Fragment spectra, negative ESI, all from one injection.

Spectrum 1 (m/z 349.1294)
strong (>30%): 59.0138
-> C18H21O7-; most likely C18H22O7 as [M-H]-. No structure assigned. Collision energy 27.5.
Peak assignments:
- m/z 59.0138 C2H3O2-

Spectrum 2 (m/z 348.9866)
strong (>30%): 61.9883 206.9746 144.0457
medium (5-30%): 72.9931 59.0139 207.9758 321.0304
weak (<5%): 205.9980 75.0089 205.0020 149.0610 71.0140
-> Small ions: 144.0457 C9H6NO-, 72.9931 C2HO3-, 59.0139 C2H3O2-. No formula scored well. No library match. Collision energy 27.5.

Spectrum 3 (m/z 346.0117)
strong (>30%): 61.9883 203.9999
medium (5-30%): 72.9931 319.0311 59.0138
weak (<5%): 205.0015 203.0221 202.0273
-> Small ions: 72.9931 C2HO3-, 59.0138 C2H3O2-. No formula scored well. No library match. Collision energy 27.5.

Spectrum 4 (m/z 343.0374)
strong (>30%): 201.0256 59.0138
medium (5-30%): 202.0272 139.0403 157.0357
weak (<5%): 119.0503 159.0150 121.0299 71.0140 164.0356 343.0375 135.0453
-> Small ions: 139.0403 C7H7O3-, 59.0138 C2H3O2-. No formula scored well. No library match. Collision energy 27.5.

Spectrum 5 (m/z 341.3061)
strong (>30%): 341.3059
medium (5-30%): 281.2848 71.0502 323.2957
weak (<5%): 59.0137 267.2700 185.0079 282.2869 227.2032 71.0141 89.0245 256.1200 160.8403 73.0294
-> Ion formula C21H41O3-; adduct and structure open. Collision energy 27.5.
Peak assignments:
- m/z 59.0137 C2H3O2-
- m/z 71.0141 C3H3O2-
- m/z 71.0502 C4H7O-
- m/z 73.0294 C3H5O2-
- m/z 89.0245 C3H5O3-
- m/z 227.2032 C14H27O2- (C7H14O lost)
- m/z 267.2700 C18H35O- (C3H6O2 lost)
- m/z 323.2957 C21H39O2- (H2O lost)
- m/z 341.3059 precursor

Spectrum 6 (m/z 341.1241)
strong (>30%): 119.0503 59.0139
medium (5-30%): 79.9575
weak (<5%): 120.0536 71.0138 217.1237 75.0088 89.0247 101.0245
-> C16H21O8-; most likely C16H22O8 as [M-H]-. No structure assigned. Likely class: Organooxygen compounds. Collision energy 27.5.
Peak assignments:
- m/z 59.0139 C2H3O2-
- m/z 119.0503 C8H7O-

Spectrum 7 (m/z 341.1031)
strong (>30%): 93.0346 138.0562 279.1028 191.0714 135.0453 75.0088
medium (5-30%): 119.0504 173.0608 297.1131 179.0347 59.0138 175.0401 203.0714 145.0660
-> C19H17O6-; most likely C19H18O6 as [M-H]-. No structure assigned. Collision energy 27.5.
Peak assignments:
- m/z 59.0138 C2H3O2-
- m/z 75.0088 C2H3O3-
- m/z 93.0346 C6H5O-
- m/z 119.0504 C8H7O-
- m/z 135.0453 C8H7O2-
- m/z 145.0660 C10H9O- (C9H8O5 lost)
- m/z 173.0608 C11H9O2- (C8H8O4 lost)
- m/z 175.0401 C10H7O3- (C9H10O3 lost)
- m/z 179.0347 C9H7O4- (C10H10O2 lost)
- m/z 191.0714 C11H11O3- (C8H6O3 lost)
- m/z 203.0714 C12H11O3- (C7H6O3 lost)
- m/z 279.1028 C18H15O3- (CH2O3 lost)

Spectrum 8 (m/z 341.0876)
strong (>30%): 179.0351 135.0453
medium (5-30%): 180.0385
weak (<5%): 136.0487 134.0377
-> Likely Caffeic acid 3-glucoside, O=C(O)C=Cc1ccc(O)c(OC2OC(CO)C(O)C(O)C2O)c1 or a close isomer (C15H18O9, [M-H]-). Collision energy 27.5.
Peak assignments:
- m/z 135.0453 C8H7O2-
- m/z 179.0351 C9H7O4- (C6H10O5 lost)
Structure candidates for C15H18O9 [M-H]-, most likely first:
- 10% Glucocaffeic acid, O=C(O)C=Cc1ccc(OC2OC(CO)C(O)C(O)C2O)c(O)c1
- 10% Caffeic acid hexoside, O=C(C=Cc1ccc(O)c(O)c1)OC1OC(CO)C(O)C(O)C1O
- 6% Caffeic acid 3-glucoside, O=C(O)C=Cc1ccc(O)c(OC2OC(CO)C(O)C(O)C2O)c1
- 74% not listed

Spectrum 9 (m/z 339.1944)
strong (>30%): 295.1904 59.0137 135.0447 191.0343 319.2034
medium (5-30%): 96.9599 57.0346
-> Small ions: 59.0137 C2H3O2-, 57.0346 C3H5O-. No formula scored well. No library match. Collision energy 27.5.

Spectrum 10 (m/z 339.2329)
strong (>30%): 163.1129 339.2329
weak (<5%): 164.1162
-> Likely 2,2`-Methylenebis(6-tert-butyl-p-cresol), Cc1cc(Cc2cc(C)cc(C(C)(C)C)c2O)c(O)c(C(C)(C)C)c1 or a close isomer (C23H32O2, [M-H]-). Collision energy 27.5.
Peak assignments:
- m/z 163.1129 C11H15O- (C12H16O lost)
- m/z 339.2329 precursor
Structure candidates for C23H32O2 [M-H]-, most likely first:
- 48% 2,2`-Methylenebis(6-tert-butyl-p-cresol), Cc1cc(Cc2cc(C)cc(C(C)(C)C)c2O)c(O)c(C(C)(C)C)c1
- 52% not listed

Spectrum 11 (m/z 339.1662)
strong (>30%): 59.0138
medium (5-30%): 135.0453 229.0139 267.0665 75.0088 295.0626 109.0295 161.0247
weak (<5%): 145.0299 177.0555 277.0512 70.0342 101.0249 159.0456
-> Candidate ion formulas, none certain: C14H27O9- (66% of fragment height). Assuming C14H27O9-: fragment formulas: 161.0247 C9H5O3-, 145.0299 C9H5O2-, 135.0453 C8H7O2-, 109.0295 C6H5O2-, 75.0088 C2H3O3-, 59.0138 C2H3O2-. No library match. Collision energy 27.5.

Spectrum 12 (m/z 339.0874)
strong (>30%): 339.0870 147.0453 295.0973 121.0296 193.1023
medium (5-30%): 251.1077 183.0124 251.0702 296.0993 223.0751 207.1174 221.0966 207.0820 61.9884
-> C19H15O6-; most likely C19H16O6 as [M-H]-. No structure assigned. Collision energy 27.5.
Peak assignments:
- m/z 121.0296 C7H5O2-
- m/z 147.0453 C9H7O2- (C10H8O4 lost)
- m/z 193.1023 C15H13- (C4H2O6 lost)
- m/z 207.0820 C15H11O- (C4H4O5 lost)
- m/z 251.1077 C17H15O2- (C2O4 lost)
- m/z 339.0870 precursor

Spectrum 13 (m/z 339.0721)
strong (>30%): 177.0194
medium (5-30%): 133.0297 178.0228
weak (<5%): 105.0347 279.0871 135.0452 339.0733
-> Tentatively Esculin, O=c1ccc2cc(OC3OC(CO)C(O)C(O)C3O)c(O)cc2o1 or a related isomer (C15H16O9, [M-H]-). Collision energy 27.5.
Peak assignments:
- m/z 133.0297 C8H5O2-
- m/z 177.0194 C9H5O4- (C6H10O5 lost)
- m/z 339.0733 precursor
Structure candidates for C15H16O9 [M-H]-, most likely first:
- 52% Esculin, O=c1ccc2cc(OC3OC(CO)C(O)C(O)C3O)c(O)cc2o1
- 6% Cichoriin, O=c1ccc2cc(O)c(OC3OC(CO)C(O)C(O)C3O)cc2o1
- 4% Daphnin, O=c1ccc2ccc(OC3OC(CO)C(O)C(O)C3O)c(O)c2o1
- 38% not listed

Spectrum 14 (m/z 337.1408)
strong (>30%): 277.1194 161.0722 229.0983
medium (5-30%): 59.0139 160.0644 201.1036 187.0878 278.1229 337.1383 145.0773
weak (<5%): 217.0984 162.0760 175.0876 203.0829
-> Best ion formula, uncertain: C16H21N2O6-. Collision energy 27.5.
Peak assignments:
- m/z 59.0139 C2H3O2-
- m/z 145.0773 C9H9N2- (C7H12O6 lost)
- m/z 160.0644 C9H8N2O-•
- m/z 161.0722 C9H9N2O- (C7H12O5 lost)
- m/z 175.0876 C10H11N2O- (C6H10O5 lost)
- m/z 187.0878 C11H11N2O- (C5H10O5 lost)
- m/z 201.1036 C12H13N2O- (C4H8O5 lost)
- m/z 203.0829 C11H11N2O2- (C5H10O4 lost)
- m/z 217.0984 C12H13N2O2- (C4H8O4 lost)
- m/z 229.0983 C13H13N2O2- (C3H8O4 lost)
- m/z 277.1194 C14H17N2O4- (C2H4O2 lost)
- m/z 337.1383 precursor

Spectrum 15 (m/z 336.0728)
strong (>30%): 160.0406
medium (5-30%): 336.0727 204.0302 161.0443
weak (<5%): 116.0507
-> C15H14NO8-; most likely C15H15NO8 as [M-H]-. No structure assigned. Collision energy 27.5.
Peak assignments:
- m/z 116.0507 C8H6N-
- m/z 160.0406 C9H6NO2- (C6H8O6 lost)
- m/z 204.0302 C10H6NO4- (C5H8O4 lost)
- m/z 336.0727 precursor

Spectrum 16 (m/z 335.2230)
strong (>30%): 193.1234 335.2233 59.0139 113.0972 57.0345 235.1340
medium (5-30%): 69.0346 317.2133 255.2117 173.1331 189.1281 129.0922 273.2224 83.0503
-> C20H31O4-; most likely C20H32O4 as [M-H]-. No structure assigned. Collision energy 27.5.
Peak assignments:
- m/z 57.0345 C3H5O-
- m/z 59.0139 C2H3O2-
- m/z 69.0346 C4H5O-
- m/z 83.0503 C5H7O-
- m/z 113.0972 C7H13O-
- m/z 129.0922 C7H13O2-
- m/z 173.1331 C13H17- (C7H14O4 lost)
- m/z 193.1234 C12H17O2- (C8H14O2 lost)
- m/z 235.1340 C14H19O3- (C6H12O lost)
- m/z 255.2117 C19H27- (CH4O4 lost)
- m/z 273.2224 C19H29O- (CH2O3 lost)
- m/z 317.2133 C20H29O3- (H2O lost)
- m/z 335.2233 precursor

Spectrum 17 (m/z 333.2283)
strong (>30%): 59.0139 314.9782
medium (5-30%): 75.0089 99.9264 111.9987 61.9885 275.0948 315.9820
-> Best ion formula, uncertain: C17H33O6-. Much of the strong signal is not assigned to this ion. Collision energy 27.5.

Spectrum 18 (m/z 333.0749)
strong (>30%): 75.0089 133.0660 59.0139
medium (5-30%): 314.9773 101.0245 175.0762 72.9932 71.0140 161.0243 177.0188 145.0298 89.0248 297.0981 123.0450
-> Best ion formula, uncertain: C14H18ClO7-. Collision energy 27.5.
Peak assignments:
- m/z 59.0139 C2H3O2-
- m/z 71.0140 C3H3O2-
- m/z 72.9932 C2HO3-
- m/z 75.0089 C2H3O3-
- m/z 89.0248 C3H5O3-
- m/z 101.0245 C4H5O3-
- m/z 123.0450 C7H7O2-
- m/z 133.0660 C9H9O-
- m/z 145.0298 C9H5O2- (C5H13ClO5 lost)
- m/z 161.0243 C9H5O3- (C5H13ClO4 lost)
- m/z 175.0762 C11H11O2- (C3H7ClO5 lost)
- m/z 297.0981 C14H17O7- (HCl lost)

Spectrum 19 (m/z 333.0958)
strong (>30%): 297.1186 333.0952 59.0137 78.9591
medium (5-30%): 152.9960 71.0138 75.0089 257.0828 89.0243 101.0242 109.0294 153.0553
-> Small ions: 109.0294 C6H5O2-, 89.0243 C3H5O3-, 75.0089 C2H3O3-, 71.0138 C3H3O2-, 59.0137 C2H3O2-. Commonly read as 89.0243 (lactate), though other structures fit. No formula scored well. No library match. Collision energy 27.5.

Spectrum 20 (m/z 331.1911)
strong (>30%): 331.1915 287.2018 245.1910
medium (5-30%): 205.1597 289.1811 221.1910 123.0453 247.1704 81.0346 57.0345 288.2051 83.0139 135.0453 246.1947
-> C20H27O4-; most likely C20H28O4 as [M-H]-. No structure assigned. Collision energy 27.5.
Peak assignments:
- m/z 57.0345 C3H5O-
- m/z 81.0346 C5H5O-
- m/z 83.0139 C4H3O2-
- m/z 123.0453 C7H7O2-
- m/z 135.0453 C8H7O2- (C12H20O2 lost)
- m/z 205.1597 C14H21O- (C6H6O3 lost)
- m/z 245.1910 C17H25O- (C3H2O3 lost)
- m/z 247.1704 C16H23O2- (C4H4O2 lost)
- m/z 287.2018 C19H27O2- (CO2 lost)
- m/z 289.1811 C18H25O3- (C2H2O lost)
- m/z 331.1915 precursor

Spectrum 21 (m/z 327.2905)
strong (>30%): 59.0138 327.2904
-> C20H39O3-; most likely C20H40O3 as [M-H]-. No structure assigned. Collision energy 27.5.
Peak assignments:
- m/z 59.0138 C2H3O2-
- m/z 327.2904 precursor
Structure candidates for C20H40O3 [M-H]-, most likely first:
- 14% 3-hydroxyeicosanoate, CCCCCCCCCCCCCCCCCC(O)CC(=O)O
- 86% not listed

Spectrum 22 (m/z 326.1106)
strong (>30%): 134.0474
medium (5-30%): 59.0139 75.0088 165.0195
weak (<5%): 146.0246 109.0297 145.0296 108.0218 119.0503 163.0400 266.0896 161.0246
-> [M+CH3COO]- of C10H13N5O4; best candidate, uncertain: Adenosine, Nc1ncnc2c1ncn2C1OC(CO)C(O)C1O. Collision energy 27.5.
Peak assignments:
- m/z 59.0139 C2H3O2-
- m/z 75.0088 C2H3O3-
- m/z 134.0474 C5H4N5- (C7H12O6 lost)
- m/z 165.0195 C8H5O4- (C4H11N5O2 lost)
Structure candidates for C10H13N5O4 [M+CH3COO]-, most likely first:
- 69% Adenosine, Nc1ncnc2c1ncn2C1OC(CO)C(O)C1O
- 31% not listed

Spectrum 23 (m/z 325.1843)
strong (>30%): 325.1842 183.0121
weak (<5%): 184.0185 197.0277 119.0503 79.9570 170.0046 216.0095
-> Tentatively 4-dodecan-6-ylbenzenesulfonic acid, CCCCCCC(CCCCC)c1ccc(S(=O)(=O)O)cc1 or a related isomer (C18H30O3S, [M-H]-). Collision energy 27.5.
Peak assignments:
- m/z 183.0121 C8H7O3S- (C10H22 lost)
- m/z 197.0277 C9H9O3S- (C9H20 lost)
- m/z 325.1842 precursor
Structure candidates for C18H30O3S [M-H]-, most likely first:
- 30% 4-dodecan-3-ylbenzenesulfonic acid, CCCCCCCCCC(CC)c1ccc(S(=O)(=O)O)cc1
- 9% 4-dodecan-2-ylbenzenesulfonic acid, CCCCCCCCCCC(C)c1ccc(S(=O)(=O)O)cc1
- 3% 4-dodecan-6-ylbenzenesulfonic acid, CCCCCCC(CCCCC)c1ccc(S(=O)(=O)O)cc1
- 3% 4-(4,6,8-trimethylnonan-3-yl)benzenesulfonic acid, CCC(c1ccc(S(=O)(=O)O)cc1)C(C)CC(C)CC(C)C
- 55% not listed

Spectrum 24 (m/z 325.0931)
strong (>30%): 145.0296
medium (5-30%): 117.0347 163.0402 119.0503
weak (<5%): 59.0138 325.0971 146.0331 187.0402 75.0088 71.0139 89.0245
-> Tentatively O=C(C=Cc1ccc(O)cc1)OC1C(O)OC(CO)C(O)C1O or a related isomer (C15H18O8, [M-H]-). Likely class: Cinnamic acids and derivatives. Collision energy 27.5.
Peak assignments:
- m/z 59.0138 C2H3O2-
- m/z 117.0347 C8H5O-
- m/z 119.0503 C8H7O-
- m/z 145.0296 C9H5O2- (C6H12O6 lost)
- m/z 163.0402 C9H7O3- (C6H10O5 lost)
- m/z 187.0402 C11H7O3- (C4H10O5 lost)
- m/z 325.0971 precursor
Structure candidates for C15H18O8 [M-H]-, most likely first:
- 22% O=C(C=Cc1ccc(O)cc1)OC1C(O)OC(CO)C(O)C1O
- 3% O=C(C=Cc1ccc(O)cc1)OC1C(CO)OC(O)C(O)C1O
- 75% not listed

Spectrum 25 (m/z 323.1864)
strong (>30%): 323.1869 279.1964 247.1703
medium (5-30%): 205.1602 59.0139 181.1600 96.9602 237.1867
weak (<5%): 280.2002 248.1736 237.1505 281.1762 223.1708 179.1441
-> Ion formula C18H27O5-; adduct and structure open. Collision energy 27.5.
Peak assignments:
- m/z 59.0139 C2H3O2-
- m/z 179.1441 C12H19O- (C6H8O4 lost)
- m/z 181.1600 C12H21O- (C6H6O4 lost)
- m/z 205.1602 C14H21O- (C4H6O4 lost)
- m/z 223.1708 C14H23O2- (C4H4O3 lost)
- m/z 237.1505 C14H21O3- (C4H6O2 lost)
- m/z 237.1867 C15H25O2- (C3H2O3 lost)
- m/z 247.1703 C16H23O2- (C2H4O3 lost)
- m/z 281.1762 C16H25O4- (C2H2O lost)
- m/z 323.1869 precursor

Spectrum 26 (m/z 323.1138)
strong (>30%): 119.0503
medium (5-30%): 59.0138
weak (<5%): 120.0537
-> C16H19O7-; most likely C16H20O7 as [M-H]-. No structure assigned. Collision energy 27.5.
Peak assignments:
- m/z 59.0138 C2H3O2-
- m/z 119.0503 C8H7O-

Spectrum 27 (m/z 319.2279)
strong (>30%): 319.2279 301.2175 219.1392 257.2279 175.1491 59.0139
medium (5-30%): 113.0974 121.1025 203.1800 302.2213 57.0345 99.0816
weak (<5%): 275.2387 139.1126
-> A weak lead: FA 20:4;O, C20H32O3, [M-H]-. Collision energy 27.5.
Peak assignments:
- m/z 57.0345 C3H5O-
- m/z 59.0139 C2H3O2-
- m/z 99.0816 C6H11O-
- m/z 113.0974 C7H13O-
- m/z 121.1025 C9H13- (C11H18O3 lost)
- m/z 139.1126 C9H15O- (C11H16O2 lost)
- m/z 175.1491 C13H19- (C7H12O3 lost)
- m/z 219.1392 C14H19O2- (C6H12O lost)
- m/z 257.2279 C19H29- (CH2O3 lost)
- m/z 275.2387 C19H31O- (CO2 lost)
- m/z 301.2175 C20H29O2- (H2O lost)
- m/z 319.2279 precursor

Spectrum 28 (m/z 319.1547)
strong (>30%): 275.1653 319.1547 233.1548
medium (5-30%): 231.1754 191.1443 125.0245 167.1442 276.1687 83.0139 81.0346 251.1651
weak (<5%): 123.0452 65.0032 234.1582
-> Best ion formula, uncertain: C18H23O5-. Collision energy 27.5.
Peak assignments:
- m/z 81.0346 C5H5O-
- m/z 83.0139 C4H3O2-
- m/z 125.0245 C6H5O3- (C12H18O2 lost)
- m/z 167.1442 C11H19O- (C7H4O4 lost)
- m/z 191.1443 C13H19O- (C5H4O4 lost)
- m/z 231.1754 C16H23O- (C2O4 lost)
- m/z 233.1548 C15H21O2- (C3H2O3 lost)
- m/z 275.1653 C17H23O3- (CO2 lost)
- m/z 319.1547 precursor
Structure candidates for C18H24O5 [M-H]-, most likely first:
- 26% Zearalanone, CC1CCCC(=O)CCCCCc2cc(O)cc(O)c2C(=O)O1
- 74% not listed

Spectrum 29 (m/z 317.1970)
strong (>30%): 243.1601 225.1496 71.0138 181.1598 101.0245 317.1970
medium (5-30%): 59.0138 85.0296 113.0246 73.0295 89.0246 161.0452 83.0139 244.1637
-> Small ions: 113.0246 C5H5O3-, 101.0245 C4H5O3-, 89.0246 C3H5O3-, 85.0296 C4H5O2-, 83.0139 C4H3O2-, 73.0295 C3H5O2-, 71.0138 C3H3O2-, 59.0138 C2H3O2-. Commonly read as 113.0246 (hexuronic acid or hexose fragment), though other structures fit. No formula scored well. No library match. Collision energy 27.5.

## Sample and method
Source given for the study: Nephrolepis auriculata
MS platform: Q Exactive
Study: Reference metabolome of Nephrolepis auriculata, several tissues, redundant spectra removed
